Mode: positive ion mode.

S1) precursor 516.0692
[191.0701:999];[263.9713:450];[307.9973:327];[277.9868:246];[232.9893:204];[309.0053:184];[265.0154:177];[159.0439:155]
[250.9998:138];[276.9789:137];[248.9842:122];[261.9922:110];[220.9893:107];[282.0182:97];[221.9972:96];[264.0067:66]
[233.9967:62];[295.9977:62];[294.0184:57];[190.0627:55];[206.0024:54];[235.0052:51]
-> Reads as metal adduct ion. Observed at 3.3 min.

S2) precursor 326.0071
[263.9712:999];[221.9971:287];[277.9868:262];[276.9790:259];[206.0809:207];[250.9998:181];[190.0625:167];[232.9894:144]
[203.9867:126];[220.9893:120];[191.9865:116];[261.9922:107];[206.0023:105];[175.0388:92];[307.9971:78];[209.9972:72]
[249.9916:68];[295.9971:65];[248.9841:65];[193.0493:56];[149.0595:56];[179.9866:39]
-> Reads as metal adduct ion. Observed at 3.3 min.

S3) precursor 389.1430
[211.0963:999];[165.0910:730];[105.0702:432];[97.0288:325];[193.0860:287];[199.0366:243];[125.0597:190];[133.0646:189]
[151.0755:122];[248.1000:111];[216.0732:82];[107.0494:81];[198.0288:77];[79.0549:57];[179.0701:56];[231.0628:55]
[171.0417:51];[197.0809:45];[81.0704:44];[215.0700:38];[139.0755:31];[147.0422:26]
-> C17H25O10+; most likely C17H24O10 as [M+H]+. No structure assigned. Observed at 3.4 min.
Peak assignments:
211.0963: C11H15O4+
197.0809: C10H13O4+
193.0860: C11H13O3+
179.0701: C10H11O3+
165.0910: C10H13O2+
151.0755: C9H11O2+
133.0646: C9H9O+
125.0597: C7H9O2+
107.0494: C7H7O+
105.0702: C8H9+
97.0288: C5H5O2+
81.0704: C6H9+
79.0549: C6H7+

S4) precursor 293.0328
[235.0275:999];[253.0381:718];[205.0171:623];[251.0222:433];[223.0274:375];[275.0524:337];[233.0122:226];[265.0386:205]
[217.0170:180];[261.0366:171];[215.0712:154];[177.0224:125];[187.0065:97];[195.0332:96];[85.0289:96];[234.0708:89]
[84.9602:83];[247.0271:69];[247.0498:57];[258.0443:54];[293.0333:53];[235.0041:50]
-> Neutral losses: CO to 265.0386, C2H2O to 251.0222, C2H4O2 to 233.0122. Formula candidates: C10H13O8S+, score 0.69. Top candidate: [M+H]+ of C10H12O8S. Assuming C10H13O8S+: assigned ions: 265.0386 C9H13O7S+, 251.0222 C8H11O7S+, 247.0271 C9H11O6S+, 235.0275 C8H11O6S+, 233.0122 C8H9O6S+, 223.0274 C7H11O6S+, 217.0170 C8H9O5S+, 205.0171 C7H9O5S+, 195.0332 C6H11O5S+, 187.0065 C7H7O4S+, 177.0224 C6H9O4S+, 85.0289 C4H5O2+. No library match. Observed at 3.4 min.

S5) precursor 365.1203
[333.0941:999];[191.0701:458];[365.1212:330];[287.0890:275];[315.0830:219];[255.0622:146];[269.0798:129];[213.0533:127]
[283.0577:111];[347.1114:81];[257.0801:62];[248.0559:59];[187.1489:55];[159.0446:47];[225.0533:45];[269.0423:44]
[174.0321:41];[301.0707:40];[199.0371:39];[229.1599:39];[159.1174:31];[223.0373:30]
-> Best ion formula, uncertain: C16H22NaO8+. Observed at 3.4 min.
Peak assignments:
365.1212: C16H22NaO8+ (precursor)
347.1114: C16H20NaO7+ loss of H2O
333.0941: C15H18NaO7+ loss of CH4O
287.0890: C14H16NaO5+ loss of C2H6O3
213.0533: C11H10NaO3+
191.0701: C11H11O3+
159.0446: C10H7O2+

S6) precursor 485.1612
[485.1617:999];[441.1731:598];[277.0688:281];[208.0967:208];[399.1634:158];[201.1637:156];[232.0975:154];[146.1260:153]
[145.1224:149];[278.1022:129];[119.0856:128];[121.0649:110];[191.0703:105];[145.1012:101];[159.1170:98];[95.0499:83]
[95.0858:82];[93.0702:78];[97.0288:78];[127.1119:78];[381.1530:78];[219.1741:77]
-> C20H30NaO12+; most likely C20H30O12 as [M+Na]+. No structure assigned. This scan alone may not settle the call. Observed at 3.4 min.
Peak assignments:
485.1617: C20H30NaO12+ (precursor)
441.1731: C19H30NaO10+ loss of CO2
399.1634: C17H28NaO9+ loss of C3H2O3
381.1530: C17H26NaO8+
277.0688: C12H14NaO6+
219.1741: C15H23O+
201.1637: C15H21+
191.0703: C11H11O3+
159.1170: C12H15+
145.1224: C8H17O2+
145.1012: C11H13+
127.1119: C8H15O+
121.0649: C8H9O+
119.0856: C9H11+
97.0288: C5H5O2+
95.0858: C7H11+
95.0499: C6H7O+
93.0702: C7H9+

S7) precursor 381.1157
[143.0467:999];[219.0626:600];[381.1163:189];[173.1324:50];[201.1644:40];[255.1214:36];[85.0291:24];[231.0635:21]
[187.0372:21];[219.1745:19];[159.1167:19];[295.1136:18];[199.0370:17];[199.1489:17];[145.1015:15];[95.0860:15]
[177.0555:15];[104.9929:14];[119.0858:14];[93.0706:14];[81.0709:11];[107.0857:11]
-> C16H22NaO9+; most likely C16H22O9 as [M+Na]+. No structure assigned. Observed at 3.4 min.
Peak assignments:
381.1163: C16H22NaO9+ (precursor)
219.0626: C10H12NaO4+
173.1324: C13H17+
143.0467: C8H8NaO+

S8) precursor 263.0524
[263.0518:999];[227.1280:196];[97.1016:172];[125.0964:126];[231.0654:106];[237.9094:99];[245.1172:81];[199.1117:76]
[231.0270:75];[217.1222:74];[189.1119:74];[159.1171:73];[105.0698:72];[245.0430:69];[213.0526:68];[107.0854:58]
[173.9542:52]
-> Ion formula C11H12NaO6+; adduct and structure open. Another ion of the same compound would help confirm this. Observed at 3.4 min.

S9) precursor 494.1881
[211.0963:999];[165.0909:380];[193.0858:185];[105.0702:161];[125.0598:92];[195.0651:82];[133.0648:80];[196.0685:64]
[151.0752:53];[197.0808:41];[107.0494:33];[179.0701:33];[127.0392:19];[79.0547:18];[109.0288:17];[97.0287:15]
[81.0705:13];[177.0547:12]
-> C20H32NO13+; most likely C20H28O13 as [M+NH4]+. No structure assigned. Observed at 3.5 min.
Peak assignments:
211.0963: C11H15O4+
197.0808: C10H13O4+
195.0651: C10H11O4+
193.0858: C11H13O3+
165.0909: C10H13O2+
151.0752: C9H11O2+
133.0648: C9H9O+
125.0598: C7H9O2+
105.0702: C8H9+

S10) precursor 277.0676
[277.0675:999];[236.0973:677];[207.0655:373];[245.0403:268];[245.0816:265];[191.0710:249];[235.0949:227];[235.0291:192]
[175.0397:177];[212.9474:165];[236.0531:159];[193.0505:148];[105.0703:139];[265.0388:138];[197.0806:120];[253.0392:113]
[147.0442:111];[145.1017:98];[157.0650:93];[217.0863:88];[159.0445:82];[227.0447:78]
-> Best ion formula, uncertain: C12H14NaO6+. Another ion of the same compound would help confirm this. Observed at 3.5 min.

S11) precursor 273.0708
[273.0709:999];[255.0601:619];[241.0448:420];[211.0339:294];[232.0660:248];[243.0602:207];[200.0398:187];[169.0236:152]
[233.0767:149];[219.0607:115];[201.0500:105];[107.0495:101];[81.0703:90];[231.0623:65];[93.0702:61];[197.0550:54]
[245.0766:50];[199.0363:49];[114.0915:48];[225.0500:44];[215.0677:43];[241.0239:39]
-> Neutral losses: H2O to 255.0601, CH2O to 243.0602, CH4O to 241.0448. Fragments with one fitting formula: 114.0915 C6H12NO+, 107.0495 C7H7O+, 93.0702 C7H9+, 81.0703 C6H9+. No formula scored well. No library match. Observed at 3.5 min.

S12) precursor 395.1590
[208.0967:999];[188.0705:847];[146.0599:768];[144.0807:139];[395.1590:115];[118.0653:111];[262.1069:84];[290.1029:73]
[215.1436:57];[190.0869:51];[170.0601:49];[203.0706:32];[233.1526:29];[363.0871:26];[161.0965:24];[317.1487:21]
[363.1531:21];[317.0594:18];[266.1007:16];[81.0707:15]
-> C22H23N2O5+; most likely C22H22N2O5 as [M+H]+. No structure assigned. Observed at 3.5 min.
Peak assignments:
395.1590: C22H23N2O5+ (precursor)
290.1029: C15H16NO5+
215.1436: C15H19O+
208.0967: C11H14NO3+
190.0869: C11H12NO2+
188.0705: C11H10NO2+
170.0601: C11H8NO+
146.0599: C9H8NO+
144.0807: C10H10N+
118.0653: C8H8N+

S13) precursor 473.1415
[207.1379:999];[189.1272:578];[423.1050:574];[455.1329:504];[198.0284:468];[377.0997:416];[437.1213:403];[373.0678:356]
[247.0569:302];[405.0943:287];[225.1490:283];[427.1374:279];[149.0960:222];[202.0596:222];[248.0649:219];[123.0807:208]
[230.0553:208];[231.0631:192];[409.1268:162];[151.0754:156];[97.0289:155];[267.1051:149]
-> Best ion formula, uncertain: C22H26NaO10+. Another ion of the same compound would help confirm this. Observed at 3.5 min.
Peak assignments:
455.1329: C22H24NaO9+ loss of H2O
427.1374: C21H24NaO8+ loss of CH2O2
409.1268: C21H22NaO7+ loss of CH2O2 + H2O
231.0631: C11H12NaO4+
230.0553: C11H11NaO4+•
225.1490: C13H21O3+
207.1379: C13H19O2+
202.0596: C10H11NaO3+•
198.0284: C10H7NaO3+•
189.1272: C13H17O+
151.0754: C9H11O2+
149.0960: C10H13O+
123.0807: C8H11O+
97.0289: C5H5O2+

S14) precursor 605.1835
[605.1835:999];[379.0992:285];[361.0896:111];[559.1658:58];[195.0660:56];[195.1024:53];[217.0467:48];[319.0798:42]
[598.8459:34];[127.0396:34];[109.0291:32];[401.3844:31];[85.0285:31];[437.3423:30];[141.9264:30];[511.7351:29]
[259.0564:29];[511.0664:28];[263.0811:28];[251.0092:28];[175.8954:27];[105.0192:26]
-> Ion formula C27H34NaO14+; adduct and structure open. Observed at 3.5 min.

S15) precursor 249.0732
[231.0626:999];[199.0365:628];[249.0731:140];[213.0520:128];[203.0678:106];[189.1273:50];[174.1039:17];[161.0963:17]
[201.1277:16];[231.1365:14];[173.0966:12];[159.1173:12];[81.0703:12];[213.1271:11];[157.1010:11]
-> [M+Na]+ of C11H14O5; best candidate, uncertain: Genipin, COC(=O)C1=COC(O)C2C(CO)=CCC12. Class: Prenol lipids. Observed at 3.6 min.
Peak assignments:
249.0731: C11H14NaO5+ (precursor)
231.0626: C11H12NaO4+ loss of H2O
203.0678: C10H12NaO3+ loss of CH2O2
Possible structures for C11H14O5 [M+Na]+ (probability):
0.58 Genipin, COC(=O)C1=COC(O)C2C(CO)=CCC12
0.07 COC(=O)C1=C2CCC(C)=C2C(O)OC1O
0.35 other

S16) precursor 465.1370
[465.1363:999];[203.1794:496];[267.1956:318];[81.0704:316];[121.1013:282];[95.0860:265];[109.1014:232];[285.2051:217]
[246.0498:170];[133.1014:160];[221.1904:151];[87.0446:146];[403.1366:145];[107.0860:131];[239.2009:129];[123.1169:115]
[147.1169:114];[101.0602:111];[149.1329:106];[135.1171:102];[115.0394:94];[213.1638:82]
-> Fragments with one fitting formula: 149.1329 C11H17+, 147.1169 C11H15+, 135.1171 C10H15+, 133.1014 C10H13+, 123.1169 C9H15+, 121.1013 C9H13+, 115.0394 C5H7O3+, 109.1014 C8H13+, 107.0860 C8H11+, 101.0602 C5H9O2+, 95.0860 C7H11+, 87.0446 C4H7O2+, 81.0704 C6H9+. Formula candidates: C17H30KO12+, score 0.12. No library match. Observed at 3.6 min.

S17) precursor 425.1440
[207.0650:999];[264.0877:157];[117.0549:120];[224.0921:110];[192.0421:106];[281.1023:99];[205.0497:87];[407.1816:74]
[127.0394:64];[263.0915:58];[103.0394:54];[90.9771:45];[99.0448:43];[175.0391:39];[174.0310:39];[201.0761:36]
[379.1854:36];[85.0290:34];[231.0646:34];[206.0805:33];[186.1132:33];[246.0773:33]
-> Best ion formula, uncertain: C20H25O10+. Observed at 3.6 min.
Peak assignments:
281.1023: C14H17O6+
263.0915: C14H15O5+
207.0650: C11H11O4+
205.0497: C11H9O4+
192.0421: C10H8O4+•
127.0394: C6H7O3+
117.0549: C5H9O3+
103.0394: C4H7O3+
99.0448: C5H7O2+

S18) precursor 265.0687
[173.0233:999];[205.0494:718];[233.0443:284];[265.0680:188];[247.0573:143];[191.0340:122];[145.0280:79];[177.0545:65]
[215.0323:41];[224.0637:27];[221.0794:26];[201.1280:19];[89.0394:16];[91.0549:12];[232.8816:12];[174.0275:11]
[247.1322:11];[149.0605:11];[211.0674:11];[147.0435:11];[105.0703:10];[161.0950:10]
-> Neutral losses: CH4O to 233.0443. Formula candidates: C11H14NaO6+, score 0.33. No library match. Observed at 3.6 min.

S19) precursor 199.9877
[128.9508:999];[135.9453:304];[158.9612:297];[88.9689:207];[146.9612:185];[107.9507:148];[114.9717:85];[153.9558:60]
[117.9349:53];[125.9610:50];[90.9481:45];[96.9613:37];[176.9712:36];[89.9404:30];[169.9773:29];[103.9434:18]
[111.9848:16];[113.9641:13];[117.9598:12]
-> Reads as inorganic or metal-containing ion. Observed at 3.6 min.

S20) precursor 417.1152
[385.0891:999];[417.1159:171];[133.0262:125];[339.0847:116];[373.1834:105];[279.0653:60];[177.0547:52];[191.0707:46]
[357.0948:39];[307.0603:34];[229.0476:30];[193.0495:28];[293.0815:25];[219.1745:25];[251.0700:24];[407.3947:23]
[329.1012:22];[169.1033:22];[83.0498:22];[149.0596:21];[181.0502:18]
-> Best ion formula, uncertain: C19H22NaO9+. Observed at 3.6 min.
Peak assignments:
417.1159: C19H22NaO9+ (precursor)
385.0891: C18H18NaO8+ loss of CH4O
339.0847: C17H16NaO6+ loss of C2H6O3
279.0653: C17H11O4+
191.0707: C11H11O3+
177.0547: C10H9O3+
133.0262: C6H6NaO2+

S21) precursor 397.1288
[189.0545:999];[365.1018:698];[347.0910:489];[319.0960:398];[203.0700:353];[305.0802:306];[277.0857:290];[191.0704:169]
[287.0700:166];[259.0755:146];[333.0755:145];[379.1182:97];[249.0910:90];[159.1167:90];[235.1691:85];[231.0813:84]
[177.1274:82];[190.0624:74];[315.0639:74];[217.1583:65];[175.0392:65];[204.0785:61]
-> C22H21O7+; most likely C22H20O7 as [M+H]+. No structure assigned. Observed at 3.6 min.
Peak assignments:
379.1182: C22H19O6+ loss of H2O
365.1018: C21H17O6+ loss of CH4O
347.0910: C21H15O5+ loss of CH6O2
333.0755: C20H13O5+ loss of C2H8O2
287.0700: C19H11O3+
277.0857: C18H13O3+
259.0755: C18H11O2+
249.0910: C17H13O2+
231.0813: C17H11O+
203.0700: C12H11O3+
191.0704: C11H11O3+
189.0545: C11H9O3+
175.0392: C10H7O3+
159.1167: C12H15+
Possible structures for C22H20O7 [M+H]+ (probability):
0.23 Preussomerin YT2, COC1CCC23Oc4cccc5c4C(Oc4ccc(O)c1c42)(O3)C(OC)CC5=O
0.05 COc1cccc2c1C(=O)CC(OC)C21OC2c3c1ccc(O)c3C(O)C1OC21
0.72 other

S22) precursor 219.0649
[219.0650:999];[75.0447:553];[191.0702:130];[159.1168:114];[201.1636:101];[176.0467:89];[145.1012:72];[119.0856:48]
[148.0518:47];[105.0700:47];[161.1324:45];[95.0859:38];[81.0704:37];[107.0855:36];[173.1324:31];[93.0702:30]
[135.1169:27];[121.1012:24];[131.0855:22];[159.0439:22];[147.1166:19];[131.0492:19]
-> Ion formula C12H11O4+; adduct and structure open. Observed at 3.6 min.

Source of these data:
Source: Stachytarpheta cayennensis
Instrument: Q Exactive
Preparation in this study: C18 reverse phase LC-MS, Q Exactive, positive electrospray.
Material: plant
Method: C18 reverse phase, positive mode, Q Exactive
Latitude and longitude as deposited: 21.64 N, 158.06 W
Extract: methanol-water (4:1)
Data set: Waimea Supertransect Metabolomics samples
